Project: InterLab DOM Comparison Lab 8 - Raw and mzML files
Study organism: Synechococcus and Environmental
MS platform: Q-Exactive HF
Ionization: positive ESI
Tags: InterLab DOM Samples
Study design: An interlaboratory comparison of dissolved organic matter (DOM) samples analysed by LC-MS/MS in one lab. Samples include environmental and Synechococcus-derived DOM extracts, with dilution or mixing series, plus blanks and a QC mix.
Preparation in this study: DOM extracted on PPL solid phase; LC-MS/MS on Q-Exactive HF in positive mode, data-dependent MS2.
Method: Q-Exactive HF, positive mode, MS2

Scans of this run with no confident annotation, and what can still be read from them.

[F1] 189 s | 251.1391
105.0703 11 C8H9+ (loss of C5H10N2O3)
107.0856 3 C8H11+ (loss of C5H8N2O3)
122.0964 6 C8H12N+ (loss of C5H7NO3)
161.0963 3 C11H13O+ (loss of C2H6N2O2)
163.0751 3 C10H11O2+ (loss of C3H8N2O)
173.0959 3 C12H13O+ (loss of CH6N2O2)
177.0908 3 C11H13O2+ (loss of C2H6N2O)
178.0860 8 C10H12NO2+ (loss of C3H7NO)
178.1220 3
180.1020 3 C10H14NO2+ (loss of C3H5NO)
187.0752 3 C12H11O2+ (loss of CH8N2O)
188.1067 4 C12H14NO+ (loss of CH5NO2)
191.0700 4 C11H11O3+ (loss of C2H8N2)
191.0812 3 C10H11N2O2+ (loss of C3H8O)
191.1175 3 C11H15N2O+ (loss of C2H4O2)
205.0872 6 C12H13O3+ (loss of CH6N2)
205.1217 3
205.1333 6 C12H17N2O+ (loss of CH2O2)
206.1177 9 C12H16NO2+ (loss of CH3NO)
219.0758 3
219.1122 3
233.0554 3
233.0800 3
233.0906 10
233.1168 3
233.1282 11 C13H17N2O2+ (loss of H2O)
234.1120 8
251.1386 100 C13H19N2O3+ (precursor)
Result: C13H19N2O3+; most likely C13H18N2O3 as [M+H]+. No structure assigned.
Possible structures for C13H18N2O3 [M+H]+ (probability): 0.08 2-amino-5-oxo-5-(2-phenylethylamino)pentanoic acid, NC(CCC(=O)NCCc1ccccc1)C(=O)O (in silico); 0.03 2-amino-5-[(3-methylphenyl)methylamino]-5-oxopentanoic acid, Cc1cccc(CNC(=O)CCC(N)C(=O)O)c1 (in silico); 0.03 5-amino-5-oxo-4-(2-phenylethylamino)pentanoic acid, NC(=O)C(CCC(=O)O)NCCc1ccccc1; 0.86 other

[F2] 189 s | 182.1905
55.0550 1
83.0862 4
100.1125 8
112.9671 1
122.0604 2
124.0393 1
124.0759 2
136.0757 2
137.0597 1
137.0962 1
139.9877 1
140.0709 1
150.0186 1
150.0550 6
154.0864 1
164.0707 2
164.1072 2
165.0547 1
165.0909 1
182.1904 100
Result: Ion formula C12H24N+; adduct and structure open.

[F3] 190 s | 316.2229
70.0659 10 C4H8N+
72.0814 60 C4H10N+
86.0970 53 C5H12N+
95.0499 9 C6H7O+
99.0444 13 C5H7O2+
102.0917 9 C5H12NO+
132.1019 19 C6H14NO2+ (loss of C9H16N2O2)
136.1124 10 C9H14N+ (loss of C6H16N2O4)
143.1180 59 C7H15N2O+ (loss of C8H15NO3)
146.1176 100 C7H16NO2+ (loss of C8H14N2O2)
157.1338 24 C8H17N2O+ (loss of C7H13NO3)
171.1127 40 C8H15N2O2+ (loss of C7H15NO2)
185.1285 17 C9H17N2O2+ (loss of C6H13NO2)
217.1547 32 C10H21N2O3+ (loss of C5H9NO)
253.1078 10
266.1028 16
270.1493 13
274.1072 13
280.1174 9
281.1023 15
284.1133 14
284.1850 13
298.0909 10
298.1082 10
298.1272 15
298.1443 11
298.1811 9
301.7013 14
Result: C15H30N3O4+; most likely C15H29N3O4 as [M+H]+. No structure assigned.

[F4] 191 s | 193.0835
57.0343 3 C3H5O+ (loss of C6H9NaO2)
59.0499 45 C3H7O+ (loss of C6H7NaO2)
105.0702 2 C8H9+ (loss of CH5NaO3)
107.9602 10
117.0913 5 C6H13O2+ (loss of C3HNaO)
119.0856 2
133.0651 2 C9H9O+ (loss of H5NaO2)
133.1013 2
147.0807 3
147.1167 1
151.9495 3
165.0547 1
165.0909 2
169.9604 4
175.0754 2
175.0866 3
193.0836 100 C9H14NaO3+ (precursor)
Result: Best ion formula, uncertain: C9H14NaO3+. This spectrum alone may not be enough to confirm it.

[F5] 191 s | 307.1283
88.0763 100 C4H10NO+
216.8221 5
216.8356 5
219.1127 8 C12H15N2O2+ (loss of C3H4O3)
243.1341 9
247.1087 4 C13H15N2O3+ (loss of C2H4O2)
261.1241 11 C14H17N2O3+ (loss of CH2O2)
275.1029 5 C14H15N2O4+ (loss of CH4O)
275.1393 5
275.1597 8
289.1193 11 C15H17N2O4+ (loss of H2O)
289.1555 8
307.1295 53 C15H19N2O5+ (precursor)
Result: Best ion formula, uncertain: C15H19N2O5+. A better scan would help confirm this.

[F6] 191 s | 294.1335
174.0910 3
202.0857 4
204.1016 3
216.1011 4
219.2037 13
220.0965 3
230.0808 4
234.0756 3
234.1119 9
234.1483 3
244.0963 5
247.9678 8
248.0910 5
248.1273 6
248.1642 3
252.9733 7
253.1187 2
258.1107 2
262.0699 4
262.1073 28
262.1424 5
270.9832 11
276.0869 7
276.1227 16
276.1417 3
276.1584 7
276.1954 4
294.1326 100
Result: Ion formula C15H20NO5+; adduct and structure open. This ion alone may not settle the call.

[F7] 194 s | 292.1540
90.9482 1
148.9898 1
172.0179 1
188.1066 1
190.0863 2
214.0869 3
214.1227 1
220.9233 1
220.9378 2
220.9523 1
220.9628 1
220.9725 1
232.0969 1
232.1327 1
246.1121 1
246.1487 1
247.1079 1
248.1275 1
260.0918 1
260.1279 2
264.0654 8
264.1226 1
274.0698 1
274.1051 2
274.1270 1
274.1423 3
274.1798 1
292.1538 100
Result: Best ion formula, uncertain: C16H22NO4+.

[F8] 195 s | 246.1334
84.0448 7 C4H6NO+ (loss of C7H14O4)
86.0970 9 C5H12N+ (loss of C6H8O5)
95.0494 15 C6H7O+ (loss of C5H13NO4)
98.0602 17 C5H8NO+ (loss of C6H12O4)
110.0602 10 C6H8NO+ (loss of C5H12O4)
124.0757 7 C7H10NO+ (loss of C4H10O4)
125.0596 14 C7H9O2+ (loss of C4H11NO3)
126.0550 9 C6H8NO2+ (loss of C5H12O3)
142.0860 11 C7H12NO2+ (loss of C4H8O3)
151.0753 65 C9H11O2+ (loss of C2H9NO3)
153.0545 18 C8H9O3+ (loss of C3H11NO2)
186.0761 11 C8H12NO4+ (loss of C3H8O)
186.0906 12
202.0853 13
210.1226 8
211.0964 87 C11H15O4+ (loss of H2O + NH3)
214.0351 7
214.0705 14
217.1030 100
218.0810 14
218.1172 15
228.0648 22
228.0860 12
228.1011 15
228.1229 10 C11H18NO4+ (loss of H2O)
228.1375 10
229.1066 16 C11H17O5+ (loss of NH3)
232.0601 15
Result: Best ion formula, uncertain: C11H20NO5+.
